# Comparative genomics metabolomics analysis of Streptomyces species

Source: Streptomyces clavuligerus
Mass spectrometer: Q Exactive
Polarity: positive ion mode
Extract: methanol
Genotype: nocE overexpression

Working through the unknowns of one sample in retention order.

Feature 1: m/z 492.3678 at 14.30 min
(79.055,6.9) (C6H7+)
(81.071,17.1) (C6H9+)
(85.065,5.0) (C5H9O+)
(93.070,6.7) (C7H9+)
(95.086,23.3) (C7H11+)
(105.070,5.0) (C8H9+)
(107.086,11.0) (C8H11+)
(109.102,12.4) (C8H13+)
(121.101,5.4) (C9H13+)
(123.117,6.2) (C9H15+)
(145.101,5.0) (C11H13+)
(177.164,6.6) (C13H21+)
(211.094,13.5)
(238.144,5.2) (C13H20NO3+)
(350.341,5.9)
(456.421,26.0)
(474.430,12.7)
(492.368,100.0) (C29H50NO5+ (precursor))
Ion formula probably C29H50NO5+. Confidence 0.81.
Chance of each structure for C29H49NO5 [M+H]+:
- Lipstatin, CCCCCC=CCC=CCC(CC1OC(=O)C1CCCCCC)OC(=O)C(CC(C)C)NC=O, p=0.38
- not listed, p=0.62

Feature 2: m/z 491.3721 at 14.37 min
(79.055,31.7) (C6H7+)
(81.071,96.4) (C6H9+)
(83.086,22.1) (C6H11+)
(91.055,27.4) (C7H7+)
(93.070,37.1) (C7H9+)
(95.086,99.1) (C7H11+)
(96.089,22.4)
(105.070,27.5) (C8H9+)
(107.086,34.4) (C8H11+)
(109.102,100.0) (C8H13+)
(110.105,22.1)
(119.086,28.9) (C9H11+)
(121.102,23.4) (C9H13+)
(123.117,27.7) (C9H15+)
(125.097,21.7) (C8H13O+)
(135.117,18.9) (C10H15+)
(177.164,25.5) (C13H21+)
(376.282,24.2)
Ion formula probably C30H51O5+. Confidence 0.78.

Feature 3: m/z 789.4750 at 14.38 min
(79.055,28.7) (C6H7+)
(81.066,28.5)
(81.071,96.1) (C6H9+)
(83.086,57.9) (C6H11+)
(91.923,62.0)
(93.071,37.4) (C7H9+)
(95.086,58.4) (C7H11+)
(97.101,49.9) (C7H13+)
(109.102,100.0) (C8H13+)
(111.982,27.1)
(121.101,38.5) (C9H13+)
(278.216,28.0)
(349.201,27.2) (C20H29O5+)
(491.369,58.3)
(493.387,63.1) (C28H54NaO5+)
(601.523,28.5)
(760.733,30.3)
(769.745,33.8)
Tentatively COC1CC(CC2CCC(C)C(C(C)C(=O)O)O2)OC2(OC(C)(C3CCC(C)(C4OC(C5OC(O)(COC(C)=O)C(C)CC5C)CC4C)O3)CC2C)C1C or a related isomer (C42H70O12, [M+Na]+). Another ion of the same compound would help confirm this. Confidence 0.52.

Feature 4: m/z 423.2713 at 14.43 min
(71.086,7.4) (C5H11+)
(81.070,21.4) (C6H9+)
(83.086,18.4) (C6H11+)
(95.086,34.2) (C7H11+)
(97.102,15.3) (C7H13+)
(107.086,8.6) (C8H11+)
(109.102,43.3) (C8H13+)
(111.081,7.2) (C7H11O+)
(111.117,13.0) (C8H15+)
(121.101,10.5) (C9H13+)
(123.117,23.6) (C9H15+)
(137.096,9.2) (C9H13O+)
(137.133,9.6) (C10H17+)
(151.148,12.4) (C11H19+)
(341.269,43.2) (C20H37O4+ (C2H3NaO2 lost))
(363.250,32.3) (C20H36NaO4+ (C2H4O2 lost))
(405.373,25.1)
(423.272,100.0) (C22H40NaO6+ (precursor))
Ion formula probably C22H40NaO6+. Confidence 0.57.

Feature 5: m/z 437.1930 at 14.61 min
(71.086,5.1) (C5H11+)
(81.070,9.5) (C6H9+)
(83.086,6.0) (C6H11+)
(93.070,4.9) (C7H9+)
(95.086,13.2) (C7H11+)
(97.102,3.5) (C7H13+)
(107.086,4.1) (C8H11+)
(109.102,11.7) (C8H13+)
(111.117,3.3) (C8H15+)
(119.086,3.7) (C9H11+)
(121.101,5.1) (C9H13+)
(123.042,4.3) (C5H8NaO2+)
(123.117,4.2) (C9H15+)
(133.101,3.7) (C10H13+)
(193.122,5.4) (C12H17O2+)
(355.285,7.9)
(377.266,6.0)
(437.193,100.0) (C24H30NaO6+ (precursor))
Ion formula probably C24H30NaO6+. Confidence 0.82.

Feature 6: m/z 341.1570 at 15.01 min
(71.086,13.6) (C5H11+)
(81.070,17.4) (C6H9+)
(91.922,10.6)
(95.086,15.8) (C7H11+)
(107.086,10.9) (C8H11+)
(109.101,18.6) (C8H13+)
(123.042,39.1) (C5H8NaO2+)
(137.057,17.0) (C6H10NaO2+)
(145.101,39.3) (C11H13+)
(159.116,10.3) (C12H15+)
(183.063,14.0) (C7H12NaO4+)
(193.084,16.3) (C9H14NaO3+)
(197.079,11.0) (C8H14NaO4+)
(209.079,42.2) (C9H14NaO4+)
(211.095,12.6) (C9H16NaO4+)
(237.109,18.8)
(267.120,10.9) (C12H20NaO5+ (C3H6O2 lost))
(341.156,100.0) (C15H26NaO7+ (precursor))
Ion formula probably C15H26NaO7+. Confidence 0.61.

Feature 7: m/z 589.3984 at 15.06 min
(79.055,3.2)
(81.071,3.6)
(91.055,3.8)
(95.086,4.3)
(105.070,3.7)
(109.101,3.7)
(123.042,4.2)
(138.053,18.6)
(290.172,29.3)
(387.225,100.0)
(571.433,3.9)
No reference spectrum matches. Ranked ion formulas (unconfirmed): C30H58N2O7P+ 0.09.

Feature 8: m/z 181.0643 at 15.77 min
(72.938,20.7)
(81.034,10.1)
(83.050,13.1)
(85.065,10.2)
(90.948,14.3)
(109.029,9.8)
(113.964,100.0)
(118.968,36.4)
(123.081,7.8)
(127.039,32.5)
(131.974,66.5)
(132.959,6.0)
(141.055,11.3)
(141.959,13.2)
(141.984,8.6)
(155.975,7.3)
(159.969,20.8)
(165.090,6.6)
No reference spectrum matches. No confident formula. Low-mass fragments fit 85.065 C5H9O+, 81.034 C5H5O+.

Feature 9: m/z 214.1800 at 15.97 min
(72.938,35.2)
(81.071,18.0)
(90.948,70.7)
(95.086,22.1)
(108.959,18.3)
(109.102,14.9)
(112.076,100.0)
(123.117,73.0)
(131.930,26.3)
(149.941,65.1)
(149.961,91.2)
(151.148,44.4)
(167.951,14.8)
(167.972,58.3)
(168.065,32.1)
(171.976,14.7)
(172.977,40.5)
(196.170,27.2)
Ion C12H24NO2+, likely [M+H]+ of C12H23NO2; structure open. Much of the strong signal is not assigned to this ion.

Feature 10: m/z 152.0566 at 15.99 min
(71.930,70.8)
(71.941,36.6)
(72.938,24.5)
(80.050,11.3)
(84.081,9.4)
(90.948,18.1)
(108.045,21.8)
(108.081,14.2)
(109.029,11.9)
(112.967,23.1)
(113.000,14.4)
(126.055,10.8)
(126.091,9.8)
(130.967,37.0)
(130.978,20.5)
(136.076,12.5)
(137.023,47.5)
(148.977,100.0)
Ion formula probably C5H6N5O+. This spectrum alone may not be enough to confirm it. Much of the strong signal is not assigned to this ion.

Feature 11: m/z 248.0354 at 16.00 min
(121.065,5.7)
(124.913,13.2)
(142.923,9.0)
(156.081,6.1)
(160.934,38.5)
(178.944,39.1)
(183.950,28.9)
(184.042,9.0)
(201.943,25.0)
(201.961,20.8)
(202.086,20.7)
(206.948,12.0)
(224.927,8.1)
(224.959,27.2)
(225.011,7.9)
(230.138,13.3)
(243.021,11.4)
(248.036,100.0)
Likely inorganic or metal-containing ion. Confidence 0.65.
